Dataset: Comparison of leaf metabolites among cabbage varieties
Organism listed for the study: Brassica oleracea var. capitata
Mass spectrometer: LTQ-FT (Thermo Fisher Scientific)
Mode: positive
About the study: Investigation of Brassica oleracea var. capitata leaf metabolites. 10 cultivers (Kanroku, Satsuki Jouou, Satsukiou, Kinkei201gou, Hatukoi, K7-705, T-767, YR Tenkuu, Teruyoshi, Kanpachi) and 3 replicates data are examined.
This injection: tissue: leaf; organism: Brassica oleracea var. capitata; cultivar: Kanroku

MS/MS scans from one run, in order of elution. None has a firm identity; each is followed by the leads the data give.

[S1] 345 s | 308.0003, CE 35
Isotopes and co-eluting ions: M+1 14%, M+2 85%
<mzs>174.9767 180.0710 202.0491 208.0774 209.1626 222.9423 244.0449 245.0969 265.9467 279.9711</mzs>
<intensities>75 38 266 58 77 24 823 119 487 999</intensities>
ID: Reads as inorganic or metal-containing ion. This scan alone may not settle the call.

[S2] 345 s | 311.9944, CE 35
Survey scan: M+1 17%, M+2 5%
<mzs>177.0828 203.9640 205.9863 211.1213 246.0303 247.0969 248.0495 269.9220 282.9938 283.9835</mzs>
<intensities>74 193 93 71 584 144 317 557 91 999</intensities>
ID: Reads as metal adduct ion. This scan alone may not settle the call.

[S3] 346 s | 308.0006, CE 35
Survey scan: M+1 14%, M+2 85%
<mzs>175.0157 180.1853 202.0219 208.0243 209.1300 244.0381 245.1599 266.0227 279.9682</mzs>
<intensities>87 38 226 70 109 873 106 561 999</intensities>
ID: Reads as inorganic or metal-containing ion. This scan alone may not settle the call.

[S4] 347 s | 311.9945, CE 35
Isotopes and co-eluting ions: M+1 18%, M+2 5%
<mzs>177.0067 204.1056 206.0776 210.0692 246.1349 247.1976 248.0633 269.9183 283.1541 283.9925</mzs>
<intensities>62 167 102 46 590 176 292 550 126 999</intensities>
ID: Reads as metal adduct ion. This scan alone may not settle the call.

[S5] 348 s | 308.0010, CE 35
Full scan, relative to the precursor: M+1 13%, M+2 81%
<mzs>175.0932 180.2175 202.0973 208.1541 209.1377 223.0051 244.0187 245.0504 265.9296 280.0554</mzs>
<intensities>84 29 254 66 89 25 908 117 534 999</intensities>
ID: Reads as inorganic or metal-containing ion. This scan alone may not settle the call.

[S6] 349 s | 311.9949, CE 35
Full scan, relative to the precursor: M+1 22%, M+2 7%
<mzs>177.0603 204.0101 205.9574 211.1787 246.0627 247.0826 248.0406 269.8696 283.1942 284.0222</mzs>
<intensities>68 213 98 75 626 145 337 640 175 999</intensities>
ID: Reads as inorganic or metal-containing ion. This scan alone may not settle the call.

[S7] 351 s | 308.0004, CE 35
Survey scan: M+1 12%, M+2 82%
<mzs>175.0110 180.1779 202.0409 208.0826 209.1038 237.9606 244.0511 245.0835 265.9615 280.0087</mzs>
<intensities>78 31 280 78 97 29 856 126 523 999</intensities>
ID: Reads as inorganic or metal-containing ion. This scan alone may not settle the call.

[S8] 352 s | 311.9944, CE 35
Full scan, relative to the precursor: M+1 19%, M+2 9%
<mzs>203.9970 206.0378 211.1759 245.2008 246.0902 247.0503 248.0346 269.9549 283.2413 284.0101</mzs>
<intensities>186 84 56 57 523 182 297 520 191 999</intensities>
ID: Reads as inorganic or metal-containing ion. This scan alone may not settle the call.

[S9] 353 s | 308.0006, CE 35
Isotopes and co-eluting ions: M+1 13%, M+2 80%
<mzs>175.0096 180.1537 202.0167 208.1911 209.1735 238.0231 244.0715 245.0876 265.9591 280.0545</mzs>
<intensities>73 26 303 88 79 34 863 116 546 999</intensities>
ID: Reads as inorganic or metal-containing ion. This scan alone may not settle the call.

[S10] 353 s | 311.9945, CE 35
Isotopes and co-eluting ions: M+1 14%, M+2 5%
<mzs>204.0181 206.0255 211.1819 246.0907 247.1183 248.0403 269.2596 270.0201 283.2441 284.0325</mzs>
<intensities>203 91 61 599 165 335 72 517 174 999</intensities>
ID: Reads as inorganic or metal-containing ion. This scan alone may not settle the call.

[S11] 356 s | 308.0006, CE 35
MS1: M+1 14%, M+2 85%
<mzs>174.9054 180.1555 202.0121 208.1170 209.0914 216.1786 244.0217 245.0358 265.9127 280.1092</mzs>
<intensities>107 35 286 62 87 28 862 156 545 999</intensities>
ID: Reads as inorganic or metal-containing ion. This scan alone may not settle the call.

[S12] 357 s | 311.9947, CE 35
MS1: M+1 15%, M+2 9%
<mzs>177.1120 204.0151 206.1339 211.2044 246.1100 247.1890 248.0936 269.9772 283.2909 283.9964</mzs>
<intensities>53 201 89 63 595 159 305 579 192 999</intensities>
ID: Reads as inorganic or metal-containing ion. This scan alone may not settle the call.

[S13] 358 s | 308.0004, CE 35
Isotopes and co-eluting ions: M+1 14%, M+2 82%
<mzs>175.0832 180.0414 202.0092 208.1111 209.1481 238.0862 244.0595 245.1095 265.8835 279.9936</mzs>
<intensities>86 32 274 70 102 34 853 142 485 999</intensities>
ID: Reads as inorganic or metal-containing ion. This scan alone may not settle the call.

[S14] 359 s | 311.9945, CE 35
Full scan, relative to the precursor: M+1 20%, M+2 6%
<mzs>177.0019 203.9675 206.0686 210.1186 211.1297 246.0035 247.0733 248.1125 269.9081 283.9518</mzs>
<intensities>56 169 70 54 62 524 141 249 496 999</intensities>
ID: Reads as inorganic or metal-containing ion. This scan alone may not settle the call.

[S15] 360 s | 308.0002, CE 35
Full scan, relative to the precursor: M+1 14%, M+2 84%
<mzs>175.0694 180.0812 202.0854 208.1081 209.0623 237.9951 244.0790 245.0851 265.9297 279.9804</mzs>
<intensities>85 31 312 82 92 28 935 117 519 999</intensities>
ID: Reads as inorganic or metal-containing ion. This scan alone may not settle the call.
